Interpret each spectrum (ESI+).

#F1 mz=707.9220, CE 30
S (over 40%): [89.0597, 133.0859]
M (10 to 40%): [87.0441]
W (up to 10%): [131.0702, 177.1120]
Reads as multiply charged ion. Another ion of the same compound would help confirm this. Retention time: 3.8 min.

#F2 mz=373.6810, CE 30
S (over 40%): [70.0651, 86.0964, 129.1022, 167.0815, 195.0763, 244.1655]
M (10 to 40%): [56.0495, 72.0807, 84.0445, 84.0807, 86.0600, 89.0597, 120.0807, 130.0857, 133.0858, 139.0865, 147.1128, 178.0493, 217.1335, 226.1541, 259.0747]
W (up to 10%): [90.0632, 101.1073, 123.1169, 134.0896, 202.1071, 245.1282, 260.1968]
Low-mass fragments fit 167.0815 C8H11N2O2+, 147.1128 C6H15N2O2+, 139.0865 C7H11N2O+, 133.0858 C6H13O3+, 129.1022 C6H13N2O+, 123.1169 C9H15+, 120.0807 C8H10N+, 101.1073 C5H13N2+, 89.0597 C4H9O2+, 86.0964 C5H12N+, 86.0600 C4H8NO+, 84.0807 C5H10N+, 84.0445 C4H6NO+, 72.0807 C4H10N+, 70.0651 C4H8N+, 56.0495 C3H6N+. Often a marker: 133.0858 (polyethylene glycol unit), 89.0597 (polyethylene glycol unit), 86.0964 (leucine or isoleucine immonium); isomers are possible. No formula scored well. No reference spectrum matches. The spectrum may be mixed. Retention time: 3.4 min.

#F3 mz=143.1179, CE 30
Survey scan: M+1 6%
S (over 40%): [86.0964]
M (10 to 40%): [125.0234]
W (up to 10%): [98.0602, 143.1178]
C7H15N2O+; most likely C7H14N2O as [M+H]+. No structure assigned. Retention time: 2.7 min.
Assigned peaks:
  86.0964 C5H12N+ (loss of C2H3NO)
  98.0602 C5H8NO+ (loss of C2H7N)
  143.1178 C7H15N2O+ (precursor)

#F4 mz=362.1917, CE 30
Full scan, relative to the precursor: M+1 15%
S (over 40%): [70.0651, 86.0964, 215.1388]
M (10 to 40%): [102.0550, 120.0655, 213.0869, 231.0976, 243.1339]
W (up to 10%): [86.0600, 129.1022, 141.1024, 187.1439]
Tentatively Leu-Thr-Glu, CC(C)CC(N)C(=O)NC(C(=O)NC(CCC(=O)O)C(=O)O)C(C)O or a related isomer (C15H27N3O7, [M+H]+). Likely class: Polypeptides. Retention time: 2.7 min.
Structure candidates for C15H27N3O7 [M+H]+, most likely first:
  Leu-Glu-Thr, CC(C)CC(N)C(=O)NC(CCC(=O)O)C(=O)NC(C(=O)O)C(C)O (0.09)
  Ile-Glu-Thr, CCC(C)C(N)C(=O)NC(CCC(=O)O)C(=O)NC(C(=O)O)C(C)O (0.05)
  Leu-Thr-Glu, CC(C)CC(N)C(=O)NC(C(=O)NC(CCC(=O)O)C(=O)O)C(C)O (0.04)
  something else (0.82)
Assigned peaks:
  70.0651 C4H8N+
  86.0600 C4H8NO+
  86.0964 C5H12N+
  102.0550 C4H8NO2+
  120.0655 C4H10NO3+
  129.1022 C6H13N2O+
  141.1024 C7H13N2O+
  187.1439 C9H19N2O2+ (loss of C6H9NO5)
  213.0869 C9H13N2O4+ (loss of C6H15NO3)
  215.1388 C10H19N2O3+ (loss of C5H9NO4)
  231.0976 C9H15N2O5+ (loss of C6H13NO2)
  243.1339 C11H19N2O4+ (loss of C4H9NO3)

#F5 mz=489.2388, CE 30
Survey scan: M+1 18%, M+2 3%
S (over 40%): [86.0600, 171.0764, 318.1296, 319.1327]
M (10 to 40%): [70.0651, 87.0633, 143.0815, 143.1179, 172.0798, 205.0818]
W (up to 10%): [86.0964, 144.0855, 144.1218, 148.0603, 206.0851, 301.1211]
C20H34N5O9+; most likely C20H33N5O9 as [M+H]+. No structure assigned. What was isolated is the M+1 isotope of that ion. Retention time: 3.0 min.

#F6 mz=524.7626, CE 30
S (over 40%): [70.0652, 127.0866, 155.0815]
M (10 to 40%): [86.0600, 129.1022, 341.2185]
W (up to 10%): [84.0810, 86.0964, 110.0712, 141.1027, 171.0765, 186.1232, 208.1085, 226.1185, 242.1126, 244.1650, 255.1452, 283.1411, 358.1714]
Low-mass fragments fit 171.0765 C7H11N2O3+, 155.0815 C7H11N2O2+, 129.1022 C6H13N2O+, 127.0866 C6H11N2O+, 86.0964 C5H12N+, 86.0600 C4H8NO+, 84.0810 C5H10N+, 70.0652 C4H8N+. Often a marker: 70.0652 (proline immonium); isomers are possible. No formula scored well. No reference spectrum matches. The spectrum may be mixed. Retention time: 2.8 min.

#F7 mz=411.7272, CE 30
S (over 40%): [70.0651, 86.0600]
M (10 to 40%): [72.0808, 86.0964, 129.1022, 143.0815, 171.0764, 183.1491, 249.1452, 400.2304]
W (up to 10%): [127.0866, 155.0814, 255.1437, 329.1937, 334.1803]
Low-mass fragments fit 171.0764 C7H11N2O3+, 143.0815 C6H11N2O2+, 129.1022 C6H13N2O+, 127.0866 C6H11N2O+, 86.0964 C5H12N+, 86.0600 C4H8NO+, 72.0808 C4H10N+, 70.0651 C4H8N+. Often a marker: 86.0964 (leucine or isoleucine immonium), 70.0651 (proline immonium); isomers are possible. No formula scored well. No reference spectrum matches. The spectrum may be mixed. Retention time: 2.9 min.

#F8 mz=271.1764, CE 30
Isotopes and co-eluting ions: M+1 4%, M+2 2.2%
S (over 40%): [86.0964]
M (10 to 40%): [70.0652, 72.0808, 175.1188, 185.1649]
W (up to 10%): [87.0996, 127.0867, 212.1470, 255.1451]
Tentative composition C12H23N4O3+. Retention time: 3.0 min.
Assigned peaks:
  70.0652 C4H8N+
  72.0808 C4H10N+ (loss of C8H13N3O3)
  86.0964 C5H12N+ (loss of C7H11N3O3)
  127.0867 C6H11N2O+ (loss of C6H12N2O2)
  175.1188 C6H15N4O2+ (loss of C6H8O)
  185.1649 C10H21N2O+ (loss of C2H2N2O2)
  255.1451 C11H19N4O3+ (loss of CH4)

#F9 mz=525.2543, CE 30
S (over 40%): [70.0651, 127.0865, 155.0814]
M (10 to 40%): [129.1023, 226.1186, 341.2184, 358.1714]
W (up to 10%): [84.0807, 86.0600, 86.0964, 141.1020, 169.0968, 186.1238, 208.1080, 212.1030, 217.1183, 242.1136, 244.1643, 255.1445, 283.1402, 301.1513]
Low-mass fragments fit 155.0814 C7H11N2O2+, 141.1020 C7H13N2O+, 129.1023 C6H13N2O+, 127.0865 C6H11N2O+, 86.0964 C5H12N+, 86.0600 C4H8NO+, 84.0807 C5H10N+, 70.0651 C4H8N+. Often a marker: 70.0651 (proline immonium); isomers are possible. No formula scored well. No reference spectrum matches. Retention time: 2.8 min.

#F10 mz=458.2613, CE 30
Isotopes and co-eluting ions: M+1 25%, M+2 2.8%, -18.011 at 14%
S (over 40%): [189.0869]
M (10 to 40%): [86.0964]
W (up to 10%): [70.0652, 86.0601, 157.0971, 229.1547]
Tentative composition C20H36N5O7+. Retention time: 3.2 min.
Assigned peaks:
  70.0652 C4H8N+
  86.0601 C4H8NO+
  86.0964 C5H12N+
  157.0971 C7H13N2O2+
  189.0869 C7H13N2O4+
  229.1547 C11H21N2O3+

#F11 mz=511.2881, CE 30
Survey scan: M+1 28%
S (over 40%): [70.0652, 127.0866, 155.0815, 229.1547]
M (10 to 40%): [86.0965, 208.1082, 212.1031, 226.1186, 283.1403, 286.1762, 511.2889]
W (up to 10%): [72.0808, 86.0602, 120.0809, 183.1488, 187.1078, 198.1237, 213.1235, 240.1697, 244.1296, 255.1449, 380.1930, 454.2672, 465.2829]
C23H39N6O7+; most likely C23H38N6O7 as [M+H]+. No structure assigned. Retention time: 3.4 min.
Assigned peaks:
  70.0652 C4H8N+
  72.0808 C4H10N+
  86.0602 C4H8NO+
  86.0965 C5H12N+
  120.0809 C8H10N+
  127.0866 C6H11N2O+
  155.0815 C7H11N2O2+
  183.1488 C10H19N2O+
  187.1078 C8H15N2O3+
  198.1237 C9H16N3O2+
  208.1082 C10H14N3O2+
  212.1031 C9H14N3O3+
  213.1235 C10H17N2O3+
  226.1186 C10H16N3O3+
  229.1547 C11H21N2O3+
  244.1296 C10H18N3O4+
  255.1449 C11H19N4O3+
  283.1403 C12H19N4O4+
  286.1762 C13H24N3O4+
  380.1930 C17H26N5O5+ (loss of C6H13NO2)
  465.2829 C22H37N6O5+ (loss of CH2O2)
  511.2889 C23H39N6O7+ (precursor)

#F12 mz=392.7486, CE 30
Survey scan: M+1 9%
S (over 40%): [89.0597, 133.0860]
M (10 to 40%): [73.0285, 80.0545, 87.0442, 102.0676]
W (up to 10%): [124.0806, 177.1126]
Reads as multiply charged ion. Another ion of the same compound would help confirm this. Retention time: 3.8 min.

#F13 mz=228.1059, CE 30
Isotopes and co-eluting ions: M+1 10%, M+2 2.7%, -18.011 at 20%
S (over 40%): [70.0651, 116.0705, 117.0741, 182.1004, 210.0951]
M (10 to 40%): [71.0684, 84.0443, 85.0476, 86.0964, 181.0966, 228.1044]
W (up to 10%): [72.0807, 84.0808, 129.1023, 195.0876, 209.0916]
Composition C10H15N2O4+; not identified further. What was isolated is the M+1 isotope of that ion. Retention time: 2.5 min.

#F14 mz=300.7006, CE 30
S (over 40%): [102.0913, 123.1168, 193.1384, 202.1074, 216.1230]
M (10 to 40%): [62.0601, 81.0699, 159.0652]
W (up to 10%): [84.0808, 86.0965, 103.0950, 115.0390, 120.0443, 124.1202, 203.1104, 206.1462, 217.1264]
Low-mass fragments fit 84.0808 C5H10N+, 81.0699 C6H9+, 62.0601 C2H8NO+. No formula scored well. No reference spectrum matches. The spectrum may be mixed. Retention time: 3.4 min.

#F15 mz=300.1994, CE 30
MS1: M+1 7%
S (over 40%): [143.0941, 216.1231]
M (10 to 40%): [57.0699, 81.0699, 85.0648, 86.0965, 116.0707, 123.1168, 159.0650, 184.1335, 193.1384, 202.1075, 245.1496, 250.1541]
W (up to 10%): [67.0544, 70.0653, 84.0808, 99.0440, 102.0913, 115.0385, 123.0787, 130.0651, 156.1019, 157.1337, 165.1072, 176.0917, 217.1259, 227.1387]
Reads as multiply charged ion. Another ion of the same compound would help confirm this. Retention time: 3.4 min.

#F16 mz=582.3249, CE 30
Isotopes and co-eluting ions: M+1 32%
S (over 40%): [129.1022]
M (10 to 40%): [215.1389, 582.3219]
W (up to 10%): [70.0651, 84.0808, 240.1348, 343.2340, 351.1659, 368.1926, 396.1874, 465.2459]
C26H44N7O8+; most likely C26H43N7O8 as [M+H]+. No structure assigned. Retention time: 2.9 min.
Structure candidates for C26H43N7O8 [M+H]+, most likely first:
  CC(C)C(NC(=O)C1CCCN1C(=O)C(CCCCN)NC(=O)C(CCC(N)=O)NC(=O)C1CCC(=O)N1)C(=O)O (in silico) (0.21)
  something else (0.79)
Assigned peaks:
  70.0651 C4H8N+
  84.0808 C5H10N+
  129.1022 C6H13N2O+
  215.1389 C10H19N2O3+
  240.1348 C11H18N3O3+
  343.2340 C16H31N4O4+
  351.1659 C16H23N4O5+
  368.1926 C16H26N5O5+
  396.1874 C17H26N5O6+ (loss of C9H18N2O2)
  465.2459 C21H33N6O6+ (loss of C5H11NO2)
  582.3219 C26H44N7O8+ (precursor)

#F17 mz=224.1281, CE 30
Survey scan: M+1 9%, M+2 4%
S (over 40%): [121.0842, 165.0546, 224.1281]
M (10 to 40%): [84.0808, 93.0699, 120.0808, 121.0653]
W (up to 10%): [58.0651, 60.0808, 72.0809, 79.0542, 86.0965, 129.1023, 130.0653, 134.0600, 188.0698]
Tentative composition C12H18NO3+. Retention time: 2.8 min.
Assigned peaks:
  58.0651 C3H8N+ (loss of C9H10O3)
  60.0808 C3H10N+ (loss of C9H8O3)
  72.0809 C4H10N+ (loss of C8H8O3)
  79.0542 C6H7+ (loss of C6H11NO3)
  84.0808 C5H10N+ (loss of C7H8O3)
  86.0965 C5H12N+ (loss of C7H6O3)
  93.0699 C7H9+ (loss of C5H9NO3)
  120.0808 C8H10N+ (loss of C4H8O3)
  121.0653 C8H9O+ (loss of C4H9NO2)
  130.0653 C9H8N+ (loss of C3H10O3)
  134.0600 C8H8NO+ (loss of C4H10O2)
  165.0546 C9H9O3+ (loss of C3H9N)
  224.1281 C12H18NO3+ (precursor)

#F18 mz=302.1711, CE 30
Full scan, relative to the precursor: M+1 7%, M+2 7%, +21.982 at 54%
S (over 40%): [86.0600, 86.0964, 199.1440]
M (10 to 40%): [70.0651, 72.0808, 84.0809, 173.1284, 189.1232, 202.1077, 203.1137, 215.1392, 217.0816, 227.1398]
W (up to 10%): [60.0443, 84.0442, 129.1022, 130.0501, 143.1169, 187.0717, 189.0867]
Tentative composition C13H24N3O5+. Retention time: 2.4 min.
Assigned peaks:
  60.0443 C2H6NO+
  70.0651 C4H8N+
  72.0808 C4H10N+
  84.0442 C4H6NO+
  84.0809 C5H10N+
  86.0600 C4H8NO+
  86.0964 C5H12N+
  129.1022 C6H13N2O+ (loss of C7H11NO4)
  130.0501 C5H8NO3+ (loss of C8H16N2O2)
  173.1284 C8H17N2O2+ (loss of C5H7NO3)
  187.0717 C7H11N2O4+ (loss of C6H13NO)
  189.0867 C7H13N2O4+ (loss of C6H11NO)
  189.1232 C8H17N2O3+ (loss of C5H7NO2)
  199.1440 C10H19N2O2+ (loss of C3H5NO3)
  202.1077 C9H16NO4+ (loss of C4H8N2O)
  215.1392 C10H19N2O3+ (loss of C3H5NO2)
  217.0816 C8H13N2O5+ (loss of C5H11N)
  227.1398 C11H19N2O3+ (loss of C2H5NO2)

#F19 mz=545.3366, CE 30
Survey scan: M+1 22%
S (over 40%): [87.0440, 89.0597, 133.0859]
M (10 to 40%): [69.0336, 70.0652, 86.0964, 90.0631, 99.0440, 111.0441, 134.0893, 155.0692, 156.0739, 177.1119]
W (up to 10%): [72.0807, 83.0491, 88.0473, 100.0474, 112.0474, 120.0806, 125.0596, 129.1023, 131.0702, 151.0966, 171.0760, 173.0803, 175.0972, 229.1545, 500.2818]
Tentative composition C24H50NO12+. What was isolated is the M+1 isotope of that ion. Retention time: 3.5 min.

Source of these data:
Organism or sample type: Lacticaseibacillus casei
Acquired on: Thermo Orbitrap Exploris 120
Run details: medium: MRS; method: positive ion mode, reversed phase; material: bacterial cells; genotype: wild type; treatment: hydrogen peroxide oxidative stress; dose: 1.5 mM; time: 2 hours
Title: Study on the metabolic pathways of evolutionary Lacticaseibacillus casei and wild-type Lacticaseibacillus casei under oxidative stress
